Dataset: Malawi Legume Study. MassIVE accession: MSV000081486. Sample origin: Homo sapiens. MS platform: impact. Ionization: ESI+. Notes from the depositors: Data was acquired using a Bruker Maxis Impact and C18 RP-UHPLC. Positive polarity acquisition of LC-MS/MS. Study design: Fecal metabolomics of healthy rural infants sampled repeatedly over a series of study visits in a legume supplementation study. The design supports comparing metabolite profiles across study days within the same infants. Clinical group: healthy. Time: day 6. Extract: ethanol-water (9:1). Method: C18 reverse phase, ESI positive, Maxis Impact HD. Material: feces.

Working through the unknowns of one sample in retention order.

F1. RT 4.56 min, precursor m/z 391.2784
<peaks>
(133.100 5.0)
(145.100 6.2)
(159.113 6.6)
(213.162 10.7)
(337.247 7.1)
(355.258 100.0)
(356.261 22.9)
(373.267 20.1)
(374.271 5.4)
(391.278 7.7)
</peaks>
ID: Mass differences fit H2O to 373.267, 2 H2O to 355.258. Tentative formulas, best first: C19H39N2O6+ (score 0.23, explains 47%).

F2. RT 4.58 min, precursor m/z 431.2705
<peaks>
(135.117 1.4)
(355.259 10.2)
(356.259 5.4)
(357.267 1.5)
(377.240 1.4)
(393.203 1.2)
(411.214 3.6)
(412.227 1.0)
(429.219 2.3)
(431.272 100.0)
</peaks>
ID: Mass differences fit 3 H2O to 377.240. Fragments with one fitting formula: 135.117 C10H15+.

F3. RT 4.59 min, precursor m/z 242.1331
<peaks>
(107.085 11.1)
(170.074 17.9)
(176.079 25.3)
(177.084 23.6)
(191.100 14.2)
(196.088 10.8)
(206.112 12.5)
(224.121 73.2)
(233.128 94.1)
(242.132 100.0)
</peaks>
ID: Mass differences fit 2 H2O to 206.112.

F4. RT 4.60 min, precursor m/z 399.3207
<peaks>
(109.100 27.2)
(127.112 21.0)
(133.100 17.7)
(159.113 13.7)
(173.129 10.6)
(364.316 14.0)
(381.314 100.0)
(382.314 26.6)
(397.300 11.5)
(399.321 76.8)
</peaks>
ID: Tentative formulas, best first: C22H43N2O4+ (score 0.21, explains 50%).

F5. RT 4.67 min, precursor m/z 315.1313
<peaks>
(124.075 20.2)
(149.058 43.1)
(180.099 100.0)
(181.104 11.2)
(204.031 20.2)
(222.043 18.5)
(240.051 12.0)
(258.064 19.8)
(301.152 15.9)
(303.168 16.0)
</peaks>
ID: Main product ions: 240.051 C11H6N5O2+, 124.075 C7H10NO+. Tentatively Molidustat, O=c1c(-n2ccnn2)c[nH]n1-c1cc(N2CCOCC2)ncn1 (C13H14N8O2, [M+H]+).
Chance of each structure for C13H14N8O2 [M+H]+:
- Molidustat, O=c1c(-n2ccnn2)c[nH]n1-c1cc(N2CCOCC2)ncn1 56%
- Oc1c(-n2ccnn2)cnn1-c1cc(N2CCOCC2)ncn1 5%
- something else 39%

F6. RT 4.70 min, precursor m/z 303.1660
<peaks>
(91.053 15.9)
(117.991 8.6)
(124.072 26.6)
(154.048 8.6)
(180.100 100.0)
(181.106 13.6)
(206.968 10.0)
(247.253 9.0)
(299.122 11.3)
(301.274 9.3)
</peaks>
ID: Best ion formula, uncertain: C12H23N4O5+. May be an in-source fragment.

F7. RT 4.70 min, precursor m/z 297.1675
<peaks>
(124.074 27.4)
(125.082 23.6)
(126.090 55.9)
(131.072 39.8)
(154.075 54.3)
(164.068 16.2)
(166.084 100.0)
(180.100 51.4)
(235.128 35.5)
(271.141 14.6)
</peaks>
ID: No confident match or formula.

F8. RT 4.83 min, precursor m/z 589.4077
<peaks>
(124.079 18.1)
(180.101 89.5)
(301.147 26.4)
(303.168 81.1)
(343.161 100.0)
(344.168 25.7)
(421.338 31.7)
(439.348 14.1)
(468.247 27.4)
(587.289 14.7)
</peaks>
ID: Ion formula C35H57O7+; adduct and structure open. This scan alone may not settle the call. Some main peaks are unassigned, so the spectrum may be mixed.

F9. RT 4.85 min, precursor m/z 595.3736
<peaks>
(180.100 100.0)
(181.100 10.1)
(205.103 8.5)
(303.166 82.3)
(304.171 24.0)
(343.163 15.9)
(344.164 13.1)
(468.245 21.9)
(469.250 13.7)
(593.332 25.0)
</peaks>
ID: Tentatively Trp-CA, CC(CCC(=O)NC(Cc1c[nH]c2ccccc12)C(=O)O)C1CCC2C3C(O)CC4CC(O)CCC4(C)C3CC(O)C12C (C35H50N2O6, [M+H]+). This scan alone may not settle the call.
Chance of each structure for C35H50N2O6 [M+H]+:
- Trp-CA, CC(CCC(=O)NC(Cc1c[nH]c2ccccc12)C(=O)O)C1CCC2C3C(O)CC4CC(O)CCC4(C)C3CC(O)C12C 63%
- CC(CCC(=O)n1cc(CC(N)C(=O)O)c2ccccc21)C1CCC2C3C(O)CC4CC(O)CCC4(C)C3CC(O)C12C 3%
- something else 34%

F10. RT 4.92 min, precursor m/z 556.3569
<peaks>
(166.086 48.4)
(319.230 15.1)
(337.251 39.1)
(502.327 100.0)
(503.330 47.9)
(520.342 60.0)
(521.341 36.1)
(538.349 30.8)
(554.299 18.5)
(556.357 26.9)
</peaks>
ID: Mass differences fit H2O to 538.349, 3 H2O to 502.327.

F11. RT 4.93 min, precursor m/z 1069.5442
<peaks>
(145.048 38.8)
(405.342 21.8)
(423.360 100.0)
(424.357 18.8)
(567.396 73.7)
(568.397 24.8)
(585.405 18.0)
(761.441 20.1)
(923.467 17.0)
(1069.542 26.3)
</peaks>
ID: Best ion formula, uncertain: C50H85O24+.

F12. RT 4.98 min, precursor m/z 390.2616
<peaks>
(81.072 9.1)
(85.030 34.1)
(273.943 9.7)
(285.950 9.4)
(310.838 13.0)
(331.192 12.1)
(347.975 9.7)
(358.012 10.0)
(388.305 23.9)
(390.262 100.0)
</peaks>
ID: Best ion formula, uncertain: C23H36NO4+. This scan alone may not settle the call.

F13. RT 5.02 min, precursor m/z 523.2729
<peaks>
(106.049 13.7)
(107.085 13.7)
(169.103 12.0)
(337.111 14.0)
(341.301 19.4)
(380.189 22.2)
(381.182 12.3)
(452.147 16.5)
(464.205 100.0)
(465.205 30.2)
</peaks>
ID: Fragments with one fitting formula: 106.049 C3H8NO3+.

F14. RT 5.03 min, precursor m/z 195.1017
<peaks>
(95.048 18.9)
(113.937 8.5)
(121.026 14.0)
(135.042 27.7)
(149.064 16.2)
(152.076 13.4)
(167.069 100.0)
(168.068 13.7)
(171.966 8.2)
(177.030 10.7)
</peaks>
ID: Mass differences fit C2H4 to 167.069. Ion C11H15O3+, likely [M+H]+ of C11H14O3; structure open.

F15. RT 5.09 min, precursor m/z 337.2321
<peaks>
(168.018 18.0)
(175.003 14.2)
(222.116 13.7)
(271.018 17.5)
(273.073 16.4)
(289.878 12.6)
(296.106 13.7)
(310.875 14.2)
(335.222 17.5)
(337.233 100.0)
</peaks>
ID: Best ion formula, uncertain: C18H34NaO4+. Another ion of the same compound would help confirm this.

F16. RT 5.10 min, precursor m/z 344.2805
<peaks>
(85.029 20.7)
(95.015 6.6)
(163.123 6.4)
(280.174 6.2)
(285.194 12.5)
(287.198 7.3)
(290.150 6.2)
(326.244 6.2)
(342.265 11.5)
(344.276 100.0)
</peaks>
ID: Fragments with one fitting formula: 85.029 C4H5O2+. Tentative formulas, best first: C19H38NO4+ (score 0.22, explains 31%).

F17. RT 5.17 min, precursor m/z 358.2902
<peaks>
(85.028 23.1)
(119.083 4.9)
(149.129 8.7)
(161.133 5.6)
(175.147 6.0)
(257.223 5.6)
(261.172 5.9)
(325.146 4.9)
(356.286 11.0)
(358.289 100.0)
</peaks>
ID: Not annotated.

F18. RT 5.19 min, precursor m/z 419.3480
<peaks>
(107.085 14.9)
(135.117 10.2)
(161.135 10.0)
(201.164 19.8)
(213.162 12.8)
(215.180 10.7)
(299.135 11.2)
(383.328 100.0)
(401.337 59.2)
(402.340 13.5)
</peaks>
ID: Mass differences fit H2O to 401.337, 2 H2O to 383.328. Fragments with one fitting formula: 135.117 C10H15+, 107.085 C8H11+. Tentative formulas, best first: C22H47N2O5+ (score 0.49, explains 55%).

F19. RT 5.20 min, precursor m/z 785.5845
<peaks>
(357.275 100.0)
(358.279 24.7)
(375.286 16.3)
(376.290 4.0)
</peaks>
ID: Best ion formula, uncertain: C48H79O8+. The selected precursor is its M+2 isotope peak.

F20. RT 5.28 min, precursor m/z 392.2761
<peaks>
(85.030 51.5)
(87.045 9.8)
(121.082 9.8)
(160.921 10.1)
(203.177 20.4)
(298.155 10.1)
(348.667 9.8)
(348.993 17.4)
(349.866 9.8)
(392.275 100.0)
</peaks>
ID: Ion formula C21H39NNaO4+; adduct and structure open. Another ion of the same compound would help confirm this.

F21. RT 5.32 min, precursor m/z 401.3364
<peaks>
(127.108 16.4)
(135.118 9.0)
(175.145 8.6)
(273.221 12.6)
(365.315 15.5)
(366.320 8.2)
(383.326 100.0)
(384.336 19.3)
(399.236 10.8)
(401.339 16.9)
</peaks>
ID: Mass differences fit H2O to 383.326, 2 H2O to 365.315. Best ion formula, uncertain: C22H45N2O4+. This scan alone may not settle the call.

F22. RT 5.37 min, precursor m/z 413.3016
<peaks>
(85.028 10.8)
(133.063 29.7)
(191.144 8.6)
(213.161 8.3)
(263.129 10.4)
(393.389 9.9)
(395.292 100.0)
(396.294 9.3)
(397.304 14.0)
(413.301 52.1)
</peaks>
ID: Mass differences fit H2O to 395.292. Fragments with one fitting formula: 85.028 C4H5O2+. Tentative formulas, best first: C25H42NaO3+ (score 0.33, explains 61%).

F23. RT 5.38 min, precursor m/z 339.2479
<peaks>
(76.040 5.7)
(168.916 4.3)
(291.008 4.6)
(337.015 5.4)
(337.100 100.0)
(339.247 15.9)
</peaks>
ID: Best ion formula, uncertain: C18H36NaO4+. This scan alone may not settle the call. Some main peaks are unassigned, so the spectrum may be mixed.

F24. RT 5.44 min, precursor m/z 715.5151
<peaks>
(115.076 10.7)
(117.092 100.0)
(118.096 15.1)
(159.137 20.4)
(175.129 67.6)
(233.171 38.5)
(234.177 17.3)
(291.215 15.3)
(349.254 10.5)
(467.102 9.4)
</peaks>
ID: Ion formula C36H75O13+; adduct and structure open. This scan alone may not settle the call.

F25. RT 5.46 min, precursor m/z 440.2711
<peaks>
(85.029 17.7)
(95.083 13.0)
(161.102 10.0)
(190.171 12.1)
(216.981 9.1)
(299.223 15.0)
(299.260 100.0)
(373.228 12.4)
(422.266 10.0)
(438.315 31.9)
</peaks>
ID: Fragments with one fitting formula: 85.029 C4H5O2+.

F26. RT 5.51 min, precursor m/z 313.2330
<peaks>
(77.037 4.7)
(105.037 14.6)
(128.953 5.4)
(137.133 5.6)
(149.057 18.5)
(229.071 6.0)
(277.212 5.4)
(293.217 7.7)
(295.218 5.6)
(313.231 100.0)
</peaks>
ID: Mass differences fit 2 H2O to 277.212. Fragments with one fitting formula: 137.133 C10H17+.

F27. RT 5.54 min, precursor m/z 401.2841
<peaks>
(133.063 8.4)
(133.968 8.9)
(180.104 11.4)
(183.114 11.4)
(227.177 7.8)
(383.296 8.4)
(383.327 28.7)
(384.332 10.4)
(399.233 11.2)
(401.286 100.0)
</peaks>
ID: No annotation.

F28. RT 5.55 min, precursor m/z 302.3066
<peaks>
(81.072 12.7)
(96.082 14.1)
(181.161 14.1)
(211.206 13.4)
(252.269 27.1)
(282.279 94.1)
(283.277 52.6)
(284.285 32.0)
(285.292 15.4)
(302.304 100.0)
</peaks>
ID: Best ion formula, uncertain: C18H40NO2+.

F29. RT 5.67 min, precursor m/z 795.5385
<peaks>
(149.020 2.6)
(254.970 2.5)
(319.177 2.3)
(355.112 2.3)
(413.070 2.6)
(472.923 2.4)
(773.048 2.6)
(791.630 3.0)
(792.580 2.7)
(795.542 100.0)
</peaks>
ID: Best ion formula, uncertain: C39H80NaO14+. Another ion of the same compound would help confirm this.

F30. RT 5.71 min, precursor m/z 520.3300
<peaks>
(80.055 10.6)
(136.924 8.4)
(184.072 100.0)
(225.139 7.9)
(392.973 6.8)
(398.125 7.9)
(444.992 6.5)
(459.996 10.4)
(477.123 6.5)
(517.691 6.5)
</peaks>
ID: Unknown.

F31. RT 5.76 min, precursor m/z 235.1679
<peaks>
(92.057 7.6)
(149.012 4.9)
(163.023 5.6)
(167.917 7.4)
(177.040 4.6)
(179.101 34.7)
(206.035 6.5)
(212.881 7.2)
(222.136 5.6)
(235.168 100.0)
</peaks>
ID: Ion formula C15H23O2+; adduct and structure open. This scan alone may not settle the call.

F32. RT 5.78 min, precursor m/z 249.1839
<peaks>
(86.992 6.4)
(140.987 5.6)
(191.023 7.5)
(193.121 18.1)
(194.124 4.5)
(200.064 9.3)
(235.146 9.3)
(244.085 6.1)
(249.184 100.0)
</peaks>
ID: Mass differences fit C4H8 to 193.121. Best ion formula, uncertain: C16H25O2+. This scan alone may not settle the call.

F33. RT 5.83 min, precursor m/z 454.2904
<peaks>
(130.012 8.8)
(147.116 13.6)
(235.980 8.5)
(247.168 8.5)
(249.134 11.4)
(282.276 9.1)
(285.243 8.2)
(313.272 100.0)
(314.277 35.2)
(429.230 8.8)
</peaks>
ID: Mass differences fit C2H8NO4P to 313.272. Ion formula C21H45NO7P+; adduct and structure open. Likely class: Glycerophospholipids. This scan alone may not settle the call.

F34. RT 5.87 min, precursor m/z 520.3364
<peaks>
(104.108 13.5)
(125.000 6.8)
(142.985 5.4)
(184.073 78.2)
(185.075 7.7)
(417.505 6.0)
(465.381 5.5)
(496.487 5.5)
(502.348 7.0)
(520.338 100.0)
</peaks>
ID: A weak lead: LPC 18:2, C26H50NO7P, [M+H]+. This scan alone may not settle the call.
